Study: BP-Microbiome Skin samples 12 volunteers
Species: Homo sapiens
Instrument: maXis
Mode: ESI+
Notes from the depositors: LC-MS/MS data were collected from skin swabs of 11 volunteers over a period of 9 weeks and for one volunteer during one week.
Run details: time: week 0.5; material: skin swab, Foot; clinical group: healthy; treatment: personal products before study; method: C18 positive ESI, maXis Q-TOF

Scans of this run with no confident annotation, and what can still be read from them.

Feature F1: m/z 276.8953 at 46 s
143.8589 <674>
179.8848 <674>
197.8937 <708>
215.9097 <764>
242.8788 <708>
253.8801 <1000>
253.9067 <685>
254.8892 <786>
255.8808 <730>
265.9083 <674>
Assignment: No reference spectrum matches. No formula scored well.

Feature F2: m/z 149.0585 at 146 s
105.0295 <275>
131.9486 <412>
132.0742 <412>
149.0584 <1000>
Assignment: Ion formula probably C9H9O2+. Possibly formed in the source.

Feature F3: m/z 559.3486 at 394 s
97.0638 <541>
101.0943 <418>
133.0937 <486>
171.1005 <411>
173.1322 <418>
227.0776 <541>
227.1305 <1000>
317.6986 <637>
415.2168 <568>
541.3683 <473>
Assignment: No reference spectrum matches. No formula scored well.

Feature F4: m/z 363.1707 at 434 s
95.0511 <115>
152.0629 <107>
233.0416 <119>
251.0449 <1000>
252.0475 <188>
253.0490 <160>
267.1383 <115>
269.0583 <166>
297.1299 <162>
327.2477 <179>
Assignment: Tentatively 2-Ethylhexyl diphenyl phosphate, CCCCC(CC)COP(=O)(Oc1ccccc1)Oc1ccccc1 (C20H27O4P, [M+H]+). Class: Organic phosphoric acids and derivatives. Confidence 0.57.
Candidates for C20H27O4P [M+H]+, with the chance of each: 2-Ethylhexyl diphenyl phosphate, CCCCC(CC)COP(=O)(Oc1ccccc1)Oc1ccccc1 (57%); 6-methylheptyl diphenyl phosphate, CC(C)CCCCCOP(=O)(Oc1ccccc1)Oc1ccccc1 (16%); other (27%)

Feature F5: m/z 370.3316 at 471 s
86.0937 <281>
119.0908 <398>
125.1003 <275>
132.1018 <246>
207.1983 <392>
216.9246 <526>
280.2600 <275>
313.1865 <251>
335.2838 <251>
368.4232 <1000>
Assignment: Ion formula probably C22H44NO3+. Much of the strong signal is not assigned to this ion.

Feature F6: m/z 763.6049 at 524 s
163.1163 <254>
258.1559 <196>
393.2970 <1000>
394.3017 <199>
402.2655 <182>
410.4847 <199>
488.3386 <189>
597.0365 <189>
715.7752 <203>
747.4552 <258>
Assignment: Ion formula probably C44H84NaO8+. Another ion of the same compound would help confirm this. Much of the strong signal is not assigned to this ion.
